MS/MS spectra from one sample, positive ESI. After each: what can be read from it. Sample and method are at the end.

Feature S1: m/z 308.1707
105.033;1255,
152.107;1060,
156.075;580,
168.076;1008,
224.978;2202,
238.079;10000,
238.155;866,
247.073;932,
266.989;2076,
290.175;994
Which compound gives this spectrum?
Small ions: 168.076 C7H10N3O2+. Formula: undetermined. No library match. It comes off at 6.5 min.

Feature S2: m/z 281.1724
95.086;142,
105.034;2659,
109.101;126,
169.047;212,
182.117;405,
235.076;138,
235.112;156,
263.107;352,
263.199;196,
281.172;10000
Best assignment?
Best ion formula, uncertain: C14H26NaO4+. This spectrum alone may not be enough to confirm it. Estimated probability 0.59. It comes off at 6.6 min.
Peak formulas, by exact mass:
- 281.172 C14H26NaO4+ (precursor)
- 169.047 C6H10NaO4+
- 109.101 C8H13+
- 105.034 C7H5O+
- 95.086 C7H11+

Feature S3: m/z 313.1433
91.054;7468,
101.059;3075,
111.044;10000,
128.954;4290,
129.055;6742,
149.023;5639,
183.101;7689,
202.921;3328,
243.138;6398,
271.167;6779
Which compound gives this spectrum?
Ion C19H21O4+, likely [M+H]+ of C19H20O4; structure open. Estimated probability 0.83. It comes off at 6.6 min.
Peak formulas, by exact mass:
- 243.138 C16H19O2+ (C3H2O2 lost)
- 183.101 C10H15O3+
- 149.023 C8H5O3+
- 129.055 C6H9O3+
- 111.044 C6H7O2+
- 101.059 C5H9O2+
- 91.054 C7H7+

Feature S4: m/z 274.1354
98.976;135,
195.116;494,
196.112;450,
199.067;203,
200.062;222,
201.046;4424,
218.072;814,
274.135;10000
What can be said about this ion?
Precursor loses C4H8 to 218.072. Formula candidates: C17H21ClN+ 0.80. If right, neutral C17H20ClN, [M+H]+. Assuming C17H21ClN+: assigned ions: 218.072 C13H13ClN+, 201.046 C13H10Cl+, 196.112 C14H14N+, 195.116 C15H15+. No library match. It comes off at 6.6 min.

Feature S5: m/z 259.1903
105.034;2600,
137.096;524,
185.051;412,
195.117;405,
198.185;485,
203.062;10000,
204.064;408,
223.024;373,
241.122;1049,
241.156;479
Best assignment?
Best ion formula, uncertain: C14H27O4+. This scan alone may not settle the call. It comes off at 6.7 min.

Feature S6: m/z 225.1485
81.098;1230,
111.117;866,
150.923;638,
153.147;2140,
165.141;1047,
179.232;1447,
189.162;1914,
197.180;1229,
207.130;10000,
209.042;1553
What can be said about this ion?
Best ion formula, uncertain: C13H21O3+. Much of the strong signal is not assigned to this ion. It comes off at 6.8 min.

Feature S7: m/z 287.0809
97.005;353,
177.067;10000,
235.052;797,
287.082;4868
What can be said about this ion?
Best ion formula, uncertain: C9H21O6P2+. Estimated probability 0.67. It comes off at 6.8 min.
Candidates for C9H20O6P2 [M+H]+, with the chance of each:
- CCC1(COP(C)(=O)OC)COP(C)(=O)OC1 0.29
- not listed 0.71
Peak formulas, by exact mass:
- 287.082 C9H21O6P2+ (precursor)
- 177.067 C7H14O3P+

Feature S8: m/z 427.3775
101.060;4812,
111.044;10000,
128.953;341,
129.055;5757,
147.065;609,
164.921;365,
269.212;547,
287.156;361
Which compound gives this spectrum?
Ion C26H51O4+, likely [M+H]+ of C26H50O4; structure open. Class: Fatty Acyls. Estimated probability 0.99. It comes off at 6.9 min.
Candidates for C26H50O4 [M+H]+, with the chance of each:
- bis(8-methylnonyl) hexanedioate, CC(C)CCCCCCCOC(=O)CCCCC(=O)OCCCCCCCC(C)C 0.21
- didecyl hexanedioate, CCCCCCCCCCOC(=O)CCCCC(=O)OCCCCCCCCCC 0.08
- bis(5-methyl-2-propan-2-ylhexyl) hexanedioate, CC(C)CCC(COC(=O)CCCCC(=O)OCC(CCC(C)C)C(C)C)C(C)C 0.03
- not listed 0.68
Peak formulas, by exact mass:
- 269.212 C16H29O3+
- 147.065 C6H11O4+
- 129.055 C6H9O3+
- 111.044 C6H7O2+
- 101.060 C5H9O2+

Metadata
Sample origin: Homo sapiens
MS platform: LTQ Orbitrap Velos
Study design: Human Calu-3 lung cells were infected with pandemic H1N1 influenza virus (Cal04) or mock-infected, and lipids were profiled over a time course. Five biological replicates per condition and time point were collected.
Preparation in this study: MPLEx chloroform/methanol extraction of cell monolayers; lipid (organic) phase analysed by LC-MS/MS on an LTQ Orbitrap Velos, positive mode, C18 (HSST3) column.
Strain: Calu-3
Method: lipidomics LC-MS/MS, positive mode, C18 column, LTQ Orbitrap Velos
Treatment: mock infection
Time: 12 h
Extract: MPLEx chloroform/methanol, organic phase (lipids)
Material: cultured lung cells, lipid extract
Dataset: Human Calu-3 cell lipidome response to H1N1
Keywords: omics, lipidomics, H7N9
